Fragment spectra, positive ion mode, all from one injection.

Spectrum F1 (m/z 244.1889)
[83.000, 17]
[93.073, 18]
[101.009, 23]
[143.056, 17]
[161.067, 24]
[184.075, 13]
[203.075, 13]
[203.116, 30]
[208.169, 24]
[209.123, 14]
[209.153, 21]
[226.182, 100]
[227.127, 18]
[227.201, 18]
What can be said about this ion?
Tentative composition C13H26NO3+. A better scan would help confirm this. Observed at 188 s.

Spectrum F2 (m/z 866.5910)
[184.072, 15]
[700.451, 1]
[740.484, 1]
[807.498, 2]
[830.572, 52] <C48H81NO8P+ loss of 2 H2O>
[848.579, 50] <C48H83NO9P+ loss of H2O>
[866.589, 100] <precursor>
Best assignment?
A weak lead: PC 40:6;O2, C48H84NO10P, [M+H]+. (p = 0.59). Observed at 248 s.

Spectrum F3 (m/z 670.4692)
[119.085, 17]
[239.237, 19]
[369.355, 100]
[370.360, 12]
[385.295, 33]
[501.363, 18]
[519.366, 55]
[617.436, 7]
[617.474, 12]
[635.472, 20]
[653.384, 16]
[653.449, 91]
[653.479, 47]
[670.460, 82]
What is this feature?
Fragments with one fitting formula: 119.085 C9H11+. Tentative formulas, best first: C37H68NO7S+, score 0.08. Observed at 312 s.

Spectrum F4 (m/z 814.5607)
[184.074, 19] <C5H15NO4P+>
[469.304, 1]
[646.425, 1]
[778.537, 25] <C44H77NO8P+ loss of 2 H2O>
[793.993, 2]
[796.549, 55] <C44H79NO9P+ loss of H2O>
[814.560, 100] <precursor>
Identity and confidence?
Tentative composition C44H81NO10P+. Class: Glycerophospholipids. (p = 0.83). Observed at 187 s.

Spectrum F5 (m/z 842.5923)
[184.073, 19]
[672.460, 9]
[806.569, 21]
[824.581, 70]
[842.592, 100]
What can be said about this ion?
Neutral losses: H2O to 824.581, 2 H2O to 806.569. Observed at 274 s.

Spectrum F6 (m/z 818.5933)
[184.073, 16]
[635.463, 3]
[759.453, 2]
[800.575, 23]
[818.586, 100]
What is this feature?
Tentative composition C44H85NO10P+. A better scan would help confirm this. Observed at 251 s.

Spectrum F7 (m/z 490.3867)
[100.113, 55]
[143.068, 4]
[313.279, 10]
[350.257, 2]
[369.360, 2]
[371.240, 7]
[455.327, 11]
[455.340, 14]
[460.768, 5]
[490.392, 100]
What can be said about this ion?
Tentative composition C30H52NO4+. A better scan would help confirm this. Observed at 206 s.

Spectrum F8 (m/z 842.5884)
[184.073, 23] <C5H15NO4P+>
[674.440, 2]
[806.567, 58] <C46H81NO8P+ loss of 2 H2O>
[824.578, 94] <C46H83NO9P+ loss of H2O>
[842.589, 100] <precursor>
Best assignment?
A weak lead: PC 38:4;O2, C46H84NO10P, [M+H]+. Another ion of the same compound would help confirm this. (p = 0.64). Observed at 238 s.

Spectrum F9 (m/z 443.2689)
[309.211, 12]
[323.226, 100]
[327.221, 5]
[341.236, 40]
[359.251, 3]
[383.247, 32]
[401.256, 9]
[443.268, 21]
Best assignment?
Neutral losses: C2H4O2 to 383.247. Tentative formulas, best first: C20H45O6P2+, score 0.20. Observed at 189 s.

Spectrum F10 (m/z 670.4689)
[119.086, 22] <C9H11+>
[385.295, 3]
[519.367, 4] <C31H51O6+>
[533.369, 5]
[653.442, 100] <C40H61O7+ loss of NH3>
[670.469, 48] <precursor>
What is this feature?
C40H64NO7+; most likely C40H60O7 as [M+NH4]+. No structure assigned. (p = 0.79). Observed at 327 s.
Candidates for C40H60O7 [M+NH4]+, with the chance of each: CCCCCCCCCCCCCCCCCC(=O)OCC(O)C1OC(c2ccc(C)cc2)OC2COC(c3ccc(C)cc3)OC21, p=0.30; CCCCCCCCCCCCCCCCCC(=O)OCC(O)C1OC(c2ccc(C)c(C)c2)OC2COC(c3ccccc3)OC21 (in silico), p=0.03; CCCCCCCCCCCCCCCC(=O)OCC(O)C1OC(c2ccc(CC)cc2)OC2COC(c3ccc(CC)cc3)OC21 (in silico), p=0.03; none of these, p=0.64

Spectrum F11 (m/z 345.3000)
[57.074, 8]
[71.085, 5] <C5H11+>
[81.073, 4]
[95.085, 7] <C7H11+>
[123.117, 6] <C9H15+>
[165.004, 4]
[253.254, 37] <C17H33O+ loss of C3H8O3>
[271.264, 12] <C17H35O2+ loss of C3H6O2>
[271.284, 7]
[327.211, 7]
[327.247, 5]
[327.291, 100] <C20H39O3+ loss of H2O>
[328.082, 41]
[345.302, 42] <precursor>
Annotation?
C20H41O4+; most likely C20H40O4 as [M+H]+. No structure assigned. A better scan would help confirm this. (p = 0.87). Observed at 188 s.

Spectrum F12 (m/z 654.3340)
[525.181, 8] <C25H35O8P2+>
[581.242, 39] <C29H43O8P2+ loss of C4H11N>
[637.303, 100] <C33H51O8P2+ loss of NH3>
[654.328, 17] <precursor>
Annotation?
[M+NH4]+ of C33H50O8P2; best candidate, uncertain: CC(C)(C)c1ccc(OP2(=O)OCC3(CO2)COP(=O)(Oc2ccc(C(C)(C)C)cc2C(C)(C)C)OC3)c(C(C)(C)C)c1. (p = 0.63). Observed at 184 s.
Candidates for C33H50O8P2 [M+NH4]+, with the chance of each: CC(C)(C)c1ccc(OP2(=O)OCC3(CO2)COP(=O)(Oc2ccc(C(C)(C)C)cc2C(C)(C)C)OC3)c(C(C)(C)C)c1, p=0.63; none of these, p=0.37

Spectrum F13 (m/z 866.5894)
[184.074, 20] <C5H15NO4P+>
[738.513, 3]
[740.490, 7] <C40H71NO9P+>
[830.571, 59] <C48H81NO8P+ loss of 2 H2O>
[848.582, 71] <C48H83NO9P+ loss of H2O>
[866.591, 100] <precursor>
Identity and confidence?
A weak lead: PC 40:6;O2, C48H84NO10P, [M+H]+. (p = 0.59). Observed at 238 s.

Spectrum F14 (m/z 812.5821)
[184.073, 20] <C5H15NO4P+>
[794.568, 100] <C45H81NO8P+ loss of H2O>
[812.581, 86] <precursor>
What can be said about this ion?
C45H83NO9P+; most likely C45H82NO9P as [M+H]+. No structure assigned. Class: Glycerophospholipids. A better scan would help confirm this. (p = 0.77). Observed at 307 s.

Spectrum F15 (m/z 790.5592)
[177.090, 1]
[184.073, 16] <C5H15NO4P+>
[772.549, 25] <C42H79NO9P+ loss of H2O>
[790.560, 100] <precursor>
Annotation?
Tentative composition C42H81NO10P+. Class: Glycerophospholipids. (p = 0.65). Observed at 208 s.

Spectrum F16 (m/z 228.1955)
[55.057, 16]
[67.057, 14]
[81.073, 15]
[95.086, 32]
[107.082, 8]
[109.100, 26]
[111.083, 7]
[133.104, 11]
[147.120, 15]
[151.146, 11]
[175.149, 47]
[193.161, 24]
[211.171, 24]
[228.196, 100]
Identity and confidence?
Ion formula C13H26NO2+; adduct and structure open. Observed at 188 s.

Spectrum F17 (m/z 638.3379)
[215.143, 2]
[223.052, 6] <C11H12O3P+>
[271.206, 6] <C19H27O+>
[279.115, 7] <C15H20O3P+>
[335.177, 10] <C19H28O3P+>
[397.061, 2]
[453.123, 12] <C21H27O7P2+>
[509.186, 37] <C25H35O7P2+>
[565.249, 34] <C29H43O7P2+ loss of C4H11N>
[621.310, 100] <C33H51O7P2+ loss of NH3>
[638.337, 16] <precursor>
Annotation?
Tentative composition C33H54NO7P2+. (p = 0.59). Observed at 281 s.
Candidates for C33H50O7P2 [M+NH4]+, with the chance of each: CC(C)(C)c1ccc(OP2OCC3(CO2)COP(=O)(Oc2ccc(C(C)(C)C)cc2C(C)(C)C)OC3)c(C(C)(C)C)c1, p=0.39; none of these, p=0.61

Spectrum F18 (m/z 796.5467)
[184.072, 23] <C5H15NO4P+>
[613.477, 3] <C39H66O3P+>
[737.476, 3]
[778.536, 78] <C44H77NO8P+ loss of H2O>
[796.547, 100] <precursor>
Which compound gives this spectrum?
C44H79NO9P+; most likely C44H78NO9P as [M+H]+. No structure assigned. (p = 0.76). Observed at 248 s.

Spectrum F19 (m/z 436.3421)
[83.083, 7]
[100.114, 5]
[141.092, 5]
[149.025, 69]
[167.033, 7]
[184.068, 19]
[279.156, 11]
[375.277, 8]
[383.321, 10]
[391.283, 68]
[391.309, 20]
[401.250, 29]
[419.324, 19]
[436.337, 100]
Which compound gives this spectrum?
Fragments with one fitting formula: 141.092 C8H13O2+. Observed at 231 s.

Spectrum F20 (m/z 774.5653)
[184.073, 22] <C5H15NO4P+>
[756.555, 100] <C42H79NO8P+ loss of H2O>
[774.563, 24] <precursor>
Identity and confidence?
Likely the lipid PC 34:2;O (C42H80NO9P, [M+H]+). (p = 0.75). Observed at 246 s.

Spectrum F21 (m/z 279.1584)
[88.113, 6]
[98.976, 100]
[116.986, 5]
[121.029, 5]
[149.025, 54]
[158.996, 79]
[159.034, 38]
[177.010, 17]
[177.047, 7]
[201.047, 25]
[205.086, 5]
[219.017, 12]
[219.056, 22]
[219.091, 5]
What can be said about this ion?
Probably not a sample metabolite as such: calcium adduct ion, CaC10H27N2O4+. (p = 0.73). Observed at 218 s.

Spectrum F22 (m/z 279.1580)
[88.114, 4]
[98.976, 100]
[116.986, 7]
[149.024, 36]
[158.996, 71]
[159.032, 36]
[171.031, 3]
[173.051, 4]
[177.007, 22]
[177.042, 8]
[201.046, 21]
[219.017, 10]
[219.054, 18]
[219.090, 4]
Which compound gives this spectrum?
Probably not a sample metabolite as such: calcium adduct ion, CaC10H27N2O4+. (p = 0.73). Observed at 306 s.

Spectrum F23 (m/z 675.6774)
[111.116, 5]
[184.059, 3]
[267.157, 3]
[303.312, 13]
[321.314, 19] <C22H41O+>
[338.344, 100] <C22H44NO+>
[369.354, 5] <C27H45+>
[370.360, 18] <C27H46+•>
[383.354, 9]
[425.392, 3]
[613.446, 20]
[615.451, 8]
[633.441, 11]
[675.677, 56] <precursor>
What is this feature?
Ion formula C44H87N2O2+; adduct and structure open. A better scan would help confirm this. (p = 0.95). Observed at 281 s.

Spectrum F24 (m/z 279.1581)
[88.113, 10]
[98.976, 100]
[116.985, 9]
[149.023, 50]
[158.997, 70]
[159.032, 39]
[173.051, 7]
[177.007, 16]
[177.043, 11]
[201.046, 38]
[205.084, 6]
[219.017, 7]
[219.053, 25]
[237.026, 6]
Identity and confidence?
Probably not a sample metabolite as such: calcium adduct ion, CaC10H27N2O4+. (p = 0.73). Observed at 328 s.

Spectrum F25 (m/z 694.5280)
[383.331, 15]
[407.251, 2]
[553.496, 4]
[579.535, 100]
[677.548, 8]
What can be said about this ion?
Reads as inorganic or metal-containing ion. (p = 0.80). Observed at 403 s.

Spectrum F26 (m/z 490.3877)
[55.056, 7]
[83.085, 14] <C6H11+>
[100.113, 100] <C6H14N+>
[217.175, 8]
[338.344, 7] <C22H44NO+>
[361.162, 30]
[371.231, 10]
[371.260, 7]
[391.289, 18]
[430.297, 15]
[473.148, 6]
[473.290, 19]
Best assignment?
C30H52NO4+; most likely C30H51NO4 as [M+H]+. No structure assigned. A better scan would help confirm this. (p = 0.89). Observed at 219 s.

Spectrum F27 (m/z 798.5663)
[184.074, 22] <C5H15NO4P+>
[391.284, 3]
[780.555, 100] <C44H79NO8P+ loss of H2O>
[798.565, 45] <precursor>
What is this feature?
C44H81NO9P+; most likely C44H80NO9P as [M+H]+. No structure assigned. (p = 0.83). Observed at 273 s.

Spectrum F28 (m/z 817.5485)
[163.111, 4] <C11H15O+>
[184.072, 4] <C7H10N3O3+>
[219.173, 11] <C13H21N3+•>
[364.190, 3]
[470.232, 2] <C30H32NO4+>
[526.292, 6] <C29H40N3O6+>
[576.272, 10] <C32H38N3O7+>
[632.334, 14] <C36H46N3O7+>
[688.394, 44] <C40H54N3O7+>
[744.453, 15]
[785.565, 1]
[799.606, 5]
[800.523, 7] <C48H70N3O7+ loss of NH3>
[817.549, 100] <precursor>
What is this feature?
Tentative composition C48H73N4O7+. A better scan would help confirm this. (p = 0.71). Observed at 310 s.

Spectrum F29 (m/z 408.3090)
[81.019, 7] <CH5O4+>
[149.023, 100] <C8H5O3+>
[167.032, 19]
[195.122, 9]
[206.152, 17]
[221.176, 39] <C11H25O4+>
[250.178, 51]
[266.173, 22]
[279.158, 12] <C16H23O4+>
[362.301, 18]
[391.285, 47] <C24H39O4+ loss of NH3>
[391.341, 12]
[406.295, 12]
[408.309, 59] <precursor>
What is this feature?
C24H42NO4+; most likely C24H38O4 as [M+NH4]+. No structure assigned. Class: Benzene and substituted derivatives. (p = 0.83). Observed at 186 s.
Candidates for C24H38O4 [M+NH4]+, with the chance of each: Bis(2-ethylhexyl) terephthalate, CCCCC(CC)COC(=O)c1ccc(C(=O)OCC(CC)CCCC)cc1, p=0.30; bis(2-ethylhexyl) benzene-1,3-dicarboxylate, CCCCC(CC)COC(=O)c1cccc(C(=O)OCC(CC)CCCC)c1, p=0.09; dioctyl benzene-1,4-dicarboxylate, CCCCCCCCOC(=O)c1ccc(C(=O)OCCCCCCCC)cc1, p=0.06; bis(6-methylheptyl) benzene-1,3-dicarboxylate, CC(C)CCCCCOC(=O)c1cccc(C(=O)OCCCCCC(C)C)c1, p=0.04; dioctyl benzene-1,3-dicarboxylate, CCCCCCCCOC(=O)c1cccc(C(=O)OCCCCCCCC)c1, p=0.04; none of these, p=0.47

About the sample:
Sample origin: Rattus norvegicus
This injection: treatment: caloric restriction 40%; time: 52 weeks of diet; feeding state: Fast; genotype: low capacity runner; material: plasma; method: reversed phase LC-QTOF
Data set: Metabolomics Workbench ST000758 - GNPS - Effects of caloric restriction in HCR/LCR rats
